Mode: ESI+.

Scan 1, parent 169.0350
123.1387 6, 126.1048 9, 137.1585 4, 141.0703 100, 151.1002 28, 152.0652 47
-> Ion formula probably C5H5N4O3+. This scan alone may not settle the call. Much of the strong signal is not assigned to this ion. RT = 3.1 min

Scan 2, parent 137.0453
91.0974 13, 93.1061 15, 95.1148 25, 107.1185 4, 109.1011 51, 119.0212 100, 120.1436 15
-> Ion formula probably C5H5N4O+. This scan alone may not settle the call. Much of the strong signal is not assigned to this ion. RT = 3.9 min

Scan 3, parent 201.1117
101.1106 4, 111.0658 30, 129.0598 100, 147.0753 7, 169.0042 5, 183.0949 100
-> Ion formula probably C10H17O4+. This scan alone may not settle the call. Much of the strong signal is not assigned to this ion. RT = 7.1 min

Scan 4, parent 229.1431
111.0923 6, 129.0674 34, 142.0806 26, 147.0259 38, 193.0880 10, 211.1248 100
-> Ion formula probably C12H21O4+. This scan alone may not settle the call. Much of the strong signal is not assigned to this ion. RT = 3.7 min

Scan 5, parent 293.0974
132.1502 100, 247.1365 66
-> Ion formula probably C10H17N2O8+. Another ion of the same compound would help confirm this. Much of the strong signal is not assigned to this ion. RT = 3.6 min

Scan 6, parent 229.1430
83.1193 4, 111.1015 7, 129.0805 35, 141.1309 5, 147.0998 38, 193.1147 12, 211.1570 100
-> Ion formula C12H21O4+; adduct and structure open. This scan alone may not settle the call. Much of the strong signal is not assigned to this ion. RT = 6.1 min

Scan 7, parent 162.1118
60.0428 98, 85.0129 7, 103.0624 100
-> Ion formula probably C7H16NO3+. (p = 0.65). RT = 1.9 min

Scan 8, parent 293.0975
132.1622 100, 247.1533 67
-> Ion formula probably C10H17N2O8+. Another ion of the same compound would help confirm this. Much of the strong signal is not assigned to this ion. RT = 4.1 min

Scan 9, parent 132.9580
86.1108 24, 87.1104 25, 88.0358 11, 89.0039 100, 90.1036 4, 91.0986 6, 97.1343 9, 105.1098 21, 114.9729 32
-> Likely inorganic or metal-containing ion. This scan alone may not settle the call. (p = 0.72). RT = 6.7 min

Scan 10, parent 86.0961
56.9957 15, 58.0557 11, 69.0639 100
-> Ion formula probably C5H12N+. This scan alone may not settle the call. Much of the strong signal is not assigned to this ion. RT = 4.8 min

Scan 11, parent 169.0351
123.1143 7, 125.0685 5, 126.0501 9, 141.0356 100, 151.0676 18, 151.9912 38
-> Ion formula C5H5N4O3+; adduct and structure open. This scan alone may not settle the call. Much of the strong signal is not assigned to this ion. RT = 3.6 min

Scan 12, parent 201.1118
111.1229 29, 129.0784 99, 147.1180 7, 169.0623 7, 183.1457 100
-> Ion formula probably C10H17O4+. This scan alone may not settle the call. Much of the strong signal is not assigned to this ion. RT = 5.3 min

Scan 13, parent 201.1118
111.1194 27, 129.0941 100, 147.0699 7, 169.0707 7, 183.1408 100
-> Ion formula probably C10H17O4+. This scan alone may not settle the call. Much of the strong signal is not assigned to this ion. RT = 6.1 min

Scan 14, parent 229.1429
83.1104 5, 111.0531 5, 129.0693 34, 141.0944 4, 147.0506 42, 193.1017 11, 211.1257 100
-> Ion formula probably C12H21O4+. This scan alone may not settle the call. Much of the strong signal is not assigned to this ion. RT = 6.5 min

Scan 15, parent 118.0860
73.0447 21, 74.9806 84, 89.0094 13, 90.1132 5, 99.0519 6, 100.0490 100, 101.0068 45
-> Ion formula probably C5H12NO2+. Much of the strong signal is not assigned to this ion. RT = 6.5 min

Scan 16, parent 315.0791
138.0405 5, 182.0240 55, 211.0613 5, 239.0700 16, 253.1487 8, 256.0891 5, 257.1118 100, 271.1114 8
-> Ion formula probably C10H16N2NaO8+. This scan alone may not settle the call. Much of the strong signal is not assigned to this ion. RT = 3.1 min

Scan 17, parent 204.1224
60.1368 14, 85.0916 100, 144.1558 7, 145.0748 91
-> Ion formula C9H18NO4+; adduct and structure open. This scan alone may not settle the call. Much of the strong signal is not assigned to this ion. RT = 2.0 min

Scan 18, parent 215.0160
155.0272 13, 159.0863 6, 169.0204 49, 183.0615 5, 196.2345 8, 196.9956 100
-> Ion formula C6H8NaO7+; adduct and structure open. This scan alone may not settle the call. Much of the strong signal is not assigned to this ion. RT = 3.7 min

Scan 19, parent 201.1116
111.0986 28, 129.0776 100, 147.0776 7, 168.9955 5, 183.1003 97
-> Ion formula probably C10H17O4+. This scan alone may not settle the call. Much of the strong signal is not assigned to this ion. RT = 6.5 min

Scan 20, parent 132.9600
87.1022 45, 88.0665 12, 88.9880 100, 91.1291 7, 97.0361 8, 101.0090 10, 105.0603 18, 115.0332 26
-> Likely inorganic or metal-containing ion. This scan alone may not settle the call. (p = 0.78). RT = 5.7 min

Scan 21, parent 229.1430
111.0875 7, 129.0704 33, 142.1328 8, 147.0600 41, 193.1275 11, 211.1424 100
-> Ion formula probably C12H21O4+. This scan alone may not settle the call. Much of the strong signal is not assigned to this ion. RT = 5.3 min

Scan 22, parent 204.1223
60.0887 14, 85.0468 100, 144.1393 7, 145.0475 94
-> Ion formula C9H18NO4+; adduct and structure open. This scan alone may not settle the call. Much of the strong signal is not assigned to this ion. RT = 2.1 min

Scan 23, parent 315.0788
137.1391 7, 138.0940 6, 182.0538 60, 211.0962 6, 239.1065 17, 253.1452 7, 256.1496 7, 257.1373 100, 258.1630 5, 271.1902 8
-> Ion formula probably C10H16N2NaO8+. This scan alone may not settle the call. Much of the strong signal is not assigned to this ion. RT = 2.6 min

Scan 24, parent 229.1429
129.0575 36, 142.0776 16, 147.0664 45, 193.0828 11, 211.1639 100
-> Ion formula C12H21O4+; adduct and structure open. This scan alone may not settle the call. Much of the strong signal is not assigned to this ion. RT = 4.2 min

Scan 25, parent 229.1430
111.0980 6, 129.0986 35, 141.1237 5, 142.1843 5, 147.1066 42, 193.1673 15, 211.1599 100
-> Ion formula probably C12H21O4+. This scan alone may not settle the call. Much of the strong signal is not assigned to this ion. RT = 5.7 min

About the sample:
Organism: Homo sapiens
Acquired on: LTQ Orbitrap Velos (Thermo Scientific)
Study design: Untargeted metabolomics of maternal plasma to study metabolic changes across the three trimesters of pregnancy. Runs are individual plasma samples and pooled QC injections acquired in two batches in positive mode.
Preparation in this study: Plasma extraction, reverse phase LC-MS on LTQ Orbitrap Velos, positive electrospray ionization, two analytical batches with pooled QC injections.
Sample: material: maternal plasma
Title: MetaboLights MTBLS146 - GNPS Pregnancy-Induced Metabolic Phenotype Variations in Maternal Plasma
Keywords: Homo sapiens
